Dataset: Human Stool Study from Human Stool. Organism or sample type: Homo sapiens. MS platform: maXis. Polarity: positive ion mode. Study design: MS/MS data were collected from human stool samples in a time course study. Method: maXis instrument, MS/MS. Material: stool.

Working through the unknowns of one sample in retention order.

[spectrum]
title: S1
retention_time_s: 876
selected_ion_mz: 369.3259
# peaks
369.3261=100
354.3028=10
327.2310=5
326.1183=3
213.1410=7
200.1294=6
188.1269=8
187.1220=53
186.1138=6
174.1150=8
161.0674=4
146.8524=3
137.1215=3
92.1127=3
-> Best ion formula, uncertain: C25H41N2+.

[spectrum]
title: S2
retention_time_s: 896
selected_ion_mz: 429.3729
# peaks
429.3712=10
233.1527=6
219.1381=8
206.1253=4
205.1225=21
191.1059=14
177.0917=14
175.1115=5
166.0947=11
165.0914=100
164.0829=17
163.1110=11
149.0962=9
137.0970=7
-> Likely formula C29H48O2 ([M+H]+, ion C29H49O2+). Likely class: Prenol lipids. (p = 0.74).
Assigned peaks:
  137.0970 = C9H13O+
  149.0962 = C10H13O+
  164.0829 = C10H12O2+•
  165.0914 = C10H13O2+
  175.1115 = C12H15O+
  177.0917 = C11H13O2+
  205.1225 = C13H17O2+
  219.1381 = C14H19O2+
  429.3712 = C29H49O2+ precursor
Ranked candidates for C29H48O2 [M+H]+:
  C=C(C)CCCC(C)CCCC(C)CCCC1(C)CCc2c(C)c(O)c(C)c(C)c2O1 30%
  C=C(C)C(CCC(C)CCCC(C)C)CCC1(C)CCc2c(C)c(O)c(C)c(C)c2O1 3%
  something else 67%

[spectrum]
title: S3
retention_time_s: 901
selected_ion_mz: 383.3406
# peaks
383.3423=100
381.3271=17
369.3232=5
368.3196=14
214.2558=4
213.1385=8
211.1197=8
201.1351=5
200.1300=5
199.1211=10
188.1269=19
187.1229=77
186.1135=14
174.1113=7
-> Best ion formula, uncertain: C26H43N2+. This scan alone may not settle the call. (p = 0.72).
Assigned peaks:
  187.1229 = C12H15N2+
  213.1385 = C14H17N2+
  368.3196 = C25H40N2+•
  383.3423 = C26H43N2+ precursor

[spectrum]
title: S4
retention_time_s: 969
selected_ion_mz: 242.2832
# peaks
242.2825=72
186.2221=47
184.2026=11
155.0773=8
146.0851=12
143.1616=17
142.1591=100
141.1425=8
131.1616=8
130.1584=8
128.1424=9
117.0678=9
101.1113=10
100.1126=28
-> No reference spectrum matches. Formula candidates: C16H36N+, score 0.11. Neutral losses: C4H8 to 186.2221. Fragments with one fitting formula: 142.1591 C9H20N+, 100.1126 C6H14N+.

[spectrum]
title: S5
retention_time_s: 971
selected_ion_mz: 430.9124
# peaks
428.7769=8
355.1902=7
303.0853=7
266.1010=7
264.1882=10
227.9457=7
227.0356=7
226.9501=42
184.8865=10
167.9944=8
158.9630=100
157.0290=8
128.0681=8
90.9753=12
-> Reads as inorganic or metal-containing ion. This scan alone may not settle the call. (p = 0.74)

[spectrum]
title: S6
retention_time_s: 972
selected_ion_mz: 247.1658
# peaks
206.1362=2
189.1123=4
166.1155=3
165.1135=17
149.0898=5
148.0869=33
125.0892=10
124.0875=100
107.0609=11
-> Best ion formula, uncertain: C12H19N6+. (p = 0.74).
Assigned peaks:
  107.0609 = C6H7N2+
  124.0875 = C6H10N3+
  148.0869 = C8H10N3+ loss of C4H9N3
  165.1135 = C8H13N4+ loss of C4H6N2

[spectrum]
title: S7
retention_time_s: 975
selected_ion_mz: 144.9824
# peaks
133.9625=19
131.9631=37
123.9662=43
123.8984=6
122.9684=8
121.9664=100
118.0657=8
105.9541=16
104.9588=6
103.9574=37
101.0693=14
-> Reads as inorganic or metal-containing ion. (p = 0.80)

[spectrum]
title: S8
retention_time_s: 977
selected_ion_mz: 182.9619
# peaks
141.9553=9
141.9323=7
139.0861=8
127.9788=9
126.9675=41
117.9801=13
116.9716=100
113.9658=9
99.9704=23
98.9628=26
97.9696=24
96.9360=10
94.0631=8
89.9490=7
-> Reads as inorganic or metal-containing ion. (p = 0.80)

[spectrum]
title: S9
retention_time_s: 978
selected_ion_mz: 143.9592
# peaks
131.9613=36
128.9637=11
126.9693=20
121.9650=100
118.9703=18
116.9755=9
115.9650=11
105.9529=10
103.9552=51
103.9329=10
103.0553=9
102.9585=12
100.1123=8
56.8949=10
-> Reads as inorganic or metal-containing ion. (p = 0.80)

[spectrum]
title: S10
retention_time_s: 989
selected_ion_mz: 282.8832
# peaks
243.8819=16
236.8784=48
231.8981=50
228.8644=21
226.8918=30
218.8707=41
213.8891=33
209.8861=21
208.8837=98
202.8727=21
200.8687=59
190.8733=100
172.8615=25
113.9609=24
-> Reads as inorganic or metal-containing ion. This scan alone may not settle the call. (p = 0.78)

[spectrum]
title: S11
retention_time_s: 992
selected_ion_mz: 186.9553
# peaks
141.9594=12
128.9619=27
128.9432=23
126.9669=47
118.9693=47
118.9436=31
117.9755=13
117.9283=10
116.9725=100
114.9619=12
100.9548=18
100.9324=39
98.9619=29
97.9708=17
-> Reads as inorganic or metal-containing ion. This scan alone may not settle the call. (p = 0.78)

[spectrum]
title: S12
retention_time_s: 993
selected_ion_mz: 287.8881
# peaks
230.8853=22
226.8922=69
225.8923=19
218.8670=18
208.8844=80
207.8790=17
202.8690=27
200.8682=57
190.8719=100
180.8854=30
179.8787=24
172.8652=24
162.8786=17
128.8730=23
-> Reads as inorganic or metal-containing ion. (p = 0.65)

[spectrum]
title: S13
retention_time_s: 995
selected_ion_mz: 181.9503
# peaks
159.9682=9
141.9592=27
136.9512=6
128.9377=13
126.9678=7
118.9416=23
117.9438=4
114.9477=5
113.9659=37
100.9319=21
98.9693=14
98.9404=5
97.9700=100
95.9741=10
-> Reads as inorganic or metal-containing ion. (p = 0.80)

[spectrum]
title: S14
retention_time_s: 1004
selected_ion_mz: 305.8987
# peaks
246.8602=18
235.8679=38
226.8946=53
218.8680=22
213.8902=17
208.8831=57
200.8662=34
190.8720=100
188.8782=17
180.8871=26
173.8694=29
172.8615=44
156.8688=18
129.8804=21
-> Reads as inorganic or metal-containing ion. (p = 0.65)

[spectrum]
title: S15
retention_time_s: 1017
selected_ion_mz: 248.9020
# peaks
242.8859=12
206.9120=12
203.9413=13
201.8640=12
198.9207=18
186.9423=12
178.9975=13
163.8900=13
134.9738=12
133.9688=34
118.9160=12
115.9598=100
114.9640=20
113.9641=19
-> Reads as inorganic or metal-containing ion. (p = 0.65)

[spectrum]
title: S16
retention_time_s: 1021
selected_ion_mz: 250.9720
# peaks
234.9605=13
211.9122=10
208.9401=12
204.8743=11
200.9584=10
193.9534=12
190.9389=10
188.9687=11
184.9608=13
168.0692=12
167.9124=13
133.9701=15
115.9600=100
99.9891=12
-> Reads as inorganic or metal-containing ion. (p = 0.65)
